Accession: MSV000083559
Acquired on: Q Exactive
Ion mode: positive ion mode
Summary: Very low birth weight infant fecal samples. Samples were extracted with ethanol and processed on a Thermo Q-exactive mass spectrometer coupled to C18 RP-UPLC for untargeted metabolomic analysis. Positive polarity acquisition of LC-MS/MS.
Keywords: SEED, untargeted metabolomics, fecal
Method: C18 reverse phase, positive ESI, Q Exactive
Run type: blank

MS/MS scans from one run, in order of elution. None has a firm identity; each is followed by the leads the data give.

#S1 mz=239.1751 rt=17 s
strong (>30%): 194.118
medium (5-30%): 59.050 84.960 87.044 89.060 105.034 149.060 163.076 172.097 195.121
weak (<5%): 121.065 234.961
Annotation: Ion formula probably C13H23N2O2+. The call may need more than this one scan.
Ranked candidates for C13H22N2O2 [M+H]+: 5% CN(C)Cc1cc(CO)cc(CN(C)C)c1O (in silico) | 4% 2,6-bis[(dimethylamino)methyl]-4-methoxyphenol, COc1cc(CN(C)C)c(O)c(CN(C)C)c1 | 3% CN(C)Cc1cc(CO)c(O)c(CN(C)C)c1 (in silico) | 88% none of these

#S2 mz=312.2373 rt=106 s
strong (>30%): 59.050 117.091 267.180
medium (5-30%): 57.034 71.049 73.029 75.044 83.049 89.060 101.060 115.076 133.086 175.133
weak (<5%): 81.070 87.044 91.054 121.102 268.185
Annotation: Ion formula probably C14H34NO6+. The call may need more than this one scan.

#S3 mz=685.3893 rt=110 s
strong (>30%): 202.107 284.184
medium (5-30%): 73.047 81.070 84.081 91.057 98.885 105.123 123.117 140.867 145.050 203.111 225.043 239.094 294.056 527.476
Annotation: Ion formula probably C34H57N2O12+.
Ranked candidates for C34H56N2O12 [M+H]+: 19% CC1(C)CC(OC(=O)CCC(=O)OC2CC(C)(C)N(CCOC(=O)CCC(=O)O)C(C)(C)C2)CC(C)(C)N1CCOC(=O)CCC(=O)O (in silico) | 81% none of these

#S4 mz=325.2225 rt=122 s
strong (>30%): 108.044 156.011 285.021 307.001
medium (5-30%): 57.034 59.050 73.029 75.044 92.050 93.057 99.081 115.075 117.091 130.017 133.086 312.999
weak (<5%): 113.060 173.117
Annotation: The ion is C15H33O7+. A better scan would help confirm this. Much of the strong signal is not assigned to this ion.

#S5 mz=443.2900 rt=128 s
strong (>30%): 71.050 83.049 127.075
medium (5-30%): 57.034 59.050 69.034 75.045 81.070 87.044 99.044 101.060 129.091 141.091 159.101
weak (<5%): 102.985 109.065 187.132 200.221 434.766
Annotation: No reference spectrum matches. Ranked ion formulas (unconfirmed): C26H39N2O4+ (88% of fragment height). Small ions: 87.044 C4H7O2+, 71.050 C4H7O+, 59.050 C3H7O+.

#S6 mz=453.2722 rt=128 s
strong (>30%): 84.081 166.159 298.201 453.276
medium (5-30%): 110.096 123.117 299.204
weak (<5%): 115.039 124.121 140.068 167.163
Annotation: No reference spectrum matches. No confident formula. Small ions: 166.159 C11H20N+, 123.117 C9H15+, 84.081 C5H10N+.

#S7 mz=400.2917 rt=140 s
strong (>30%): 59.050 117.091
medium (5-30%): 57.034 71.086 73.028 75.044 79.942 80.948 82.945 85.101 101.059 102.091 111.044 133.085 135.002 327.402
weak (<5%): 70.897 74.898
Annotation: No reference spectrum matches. No confident formula. Small ions: 71.086 C5H11+, 59.050 C3H7O+, 57.034 C3H5O+.

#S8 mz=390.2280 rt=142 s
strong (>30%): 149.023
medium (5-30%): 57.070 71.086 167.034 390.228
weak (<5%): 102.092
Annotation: Ion formula probably C22H32NO5+.

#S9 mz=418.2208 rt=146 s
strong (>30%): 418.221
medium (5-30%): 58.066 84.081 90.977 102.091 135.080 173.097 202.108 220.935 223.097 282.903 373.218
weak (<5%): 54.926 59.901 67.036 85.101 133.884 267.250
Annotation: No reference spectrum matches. No confident formula. Small ions: 85.101 C6H13+, 84.081 C5H10N+, 58.066 C3H8N+.

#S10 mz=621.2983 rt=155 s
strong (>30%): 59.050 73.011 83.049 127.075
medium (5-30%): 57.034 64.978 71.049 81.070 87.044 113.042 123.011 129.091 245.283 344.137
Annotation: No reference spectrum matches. No confident formula. Small ions: 87.044 C4H7O2+, 81.070 C6H9+, 59.050 C3H7O+.

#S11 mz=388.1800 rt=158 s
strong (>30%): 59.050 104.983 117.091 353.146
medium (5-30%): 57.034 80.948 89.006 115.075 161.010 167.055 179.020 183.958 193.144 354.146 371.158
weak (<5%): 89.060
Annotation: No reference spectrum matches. Ranked ion formulas (unconfirmed): C14H30NO11+ (73% of fragment height). Small ions: 59.050 C3H7O+, 57.034 C3H5O+.

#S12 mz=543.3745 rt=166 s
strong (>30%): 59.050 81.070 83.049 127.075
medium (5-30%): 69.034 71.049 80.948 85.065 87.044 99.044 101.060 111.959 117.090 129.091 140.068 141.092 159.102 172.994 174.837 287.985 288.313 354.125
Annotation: Ion formula probably C26H55O11+.

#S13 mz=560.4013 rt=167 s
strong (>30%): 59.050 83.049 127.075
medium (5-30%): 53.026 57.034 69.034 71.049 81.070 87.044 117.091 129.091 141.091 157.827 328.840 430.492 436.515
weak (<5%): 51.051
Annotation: Ion formula probably C26H58NO11+. Another ion of the same compound would help confirm this.

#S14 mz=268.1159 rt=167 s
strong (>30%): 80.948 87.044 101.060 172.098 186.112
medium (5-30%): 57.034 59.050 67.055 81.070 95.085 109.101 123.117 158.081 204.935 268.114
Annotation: Ion formula probably C11H19NNaO5+. Another ion of the same compound would help confirm this.

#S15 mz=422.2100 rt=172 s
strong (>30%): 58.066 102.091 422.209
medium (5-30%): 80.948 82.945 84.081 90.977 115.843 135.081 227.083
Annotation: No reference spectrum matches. Ranked ion formulas (unconfirmed): C19H37NO5PS+ (76% of fragment height). Small ions: 135.081 C9H11O+, 84.081 C5H10N+, 58.066 C3H8N+.

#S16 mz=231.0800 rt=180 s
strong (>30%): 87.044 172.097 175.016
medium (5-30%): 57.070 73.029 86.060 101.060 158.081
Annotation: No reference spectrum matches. No confident formula. Small ions: 87.044 C4H7O2+, 86.060 C4H8NO+, 57.070 C4H9+.

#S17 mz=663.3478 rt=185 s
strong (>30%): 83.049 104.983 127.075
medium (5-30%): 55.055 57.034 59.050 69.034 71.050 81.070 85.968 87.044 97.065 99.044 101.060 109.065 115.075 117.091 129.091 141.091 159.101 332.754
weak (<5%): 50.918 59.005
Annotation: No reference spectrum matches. No confident formula. Small ions: 87.044 C4H7O2+, 81.070 C6H9+, 59.050 C3H7O+.

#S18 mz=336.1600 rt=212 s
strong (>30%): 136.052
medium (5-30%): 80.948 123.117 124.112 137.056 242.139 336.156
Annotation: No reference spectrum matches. No confident formula. Small ions: 124.112 C8H14N+, 123.117 C9H15+.

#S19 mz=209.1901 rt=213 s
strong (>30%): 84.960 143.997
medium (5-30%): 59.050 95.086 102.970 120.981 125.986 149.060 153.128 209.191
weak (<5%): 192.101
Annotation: Ion formula probably C14H25O+. Much of the strong signal is not assigned to this ion.
